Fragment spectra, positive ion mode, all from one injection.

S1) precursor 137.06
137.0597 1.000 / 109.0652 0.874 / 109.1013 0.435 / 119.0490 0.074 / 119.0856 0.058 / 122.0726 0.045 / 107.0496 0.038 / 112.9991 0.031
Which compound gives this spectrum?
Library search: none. No formula scored well. By mass alone: 109.0652 C7H9O+. Retention 31 s.

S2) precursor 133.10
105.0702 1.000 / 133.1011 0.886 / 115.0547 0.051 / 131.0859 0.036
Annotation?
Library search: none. No formula scored well. By mass alone: 105.0702 C8H9+. Retention 31 s.

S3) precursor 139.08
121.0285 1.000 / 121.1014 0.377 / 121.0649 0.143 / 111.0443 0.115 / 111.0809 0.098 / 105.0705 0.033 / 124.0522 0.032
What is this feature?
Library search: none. No formula scored well. Retention 31 s.

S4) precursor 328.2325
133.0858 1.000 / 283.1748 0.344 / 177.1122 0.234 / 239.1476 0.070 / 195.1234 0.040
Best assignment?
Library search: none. No formula scored well. Retention 33 s.

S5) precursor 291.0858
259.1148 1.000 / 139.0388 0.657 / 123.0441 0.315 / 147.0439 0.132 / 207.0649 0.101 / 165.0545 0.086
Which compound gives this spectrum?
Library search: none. No formula scored well. By mass alone: 139.0388 C7H7O3+, 123.0441 C7H7O2+. Retention 33 s.

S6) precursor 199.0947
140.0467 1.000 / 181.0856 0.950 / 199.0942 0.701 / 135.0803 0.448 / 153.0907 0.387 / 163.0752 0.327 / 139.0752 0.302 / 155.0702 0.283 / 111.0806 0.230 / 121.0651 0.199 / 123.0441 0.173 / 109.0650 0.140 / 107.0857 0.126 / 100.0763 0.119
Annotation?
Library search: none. No formula scored well. By mass alone: 155.0702 C8H11O3+, 135.0803 C9H11O+, 123.0441 C7H7O2+, 111.0806 C7H11O+, 109.0650 C7H9O+, 107.0857 C8H11+. Retention 35 s.

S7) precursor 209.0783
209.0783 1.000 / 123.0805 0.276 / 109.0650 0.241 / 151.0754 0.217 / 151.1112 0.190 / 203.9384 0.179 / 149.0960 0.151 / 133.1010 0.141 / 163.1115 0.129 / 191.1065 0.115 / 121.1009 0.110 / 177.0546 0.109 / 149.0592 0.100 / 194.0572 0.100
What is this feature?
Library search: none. No formula scored well. By mass alone: 123.0805 C8H11O+, 109.0650 C7H9O+. Retention 35 s.

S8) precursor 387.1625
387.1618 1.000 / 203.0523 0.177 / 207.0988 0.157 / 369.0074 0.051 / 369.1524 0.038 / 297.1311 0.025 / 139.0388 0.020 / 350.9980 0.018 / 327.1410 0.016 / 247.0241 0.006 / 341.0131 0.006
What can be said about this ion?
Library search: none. No formula scored well. By mass alone: 139.0388 C7H7O3+. Retention 35 s.

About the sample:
The study covers: Homo sapiens, Felis catus
Mass spectrometer: qExactive
This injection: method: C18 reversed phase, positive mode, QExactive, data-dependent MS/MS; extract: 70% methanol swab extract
Dataset: Fermentation Festival Samples GNPS
Tags: Fermentation
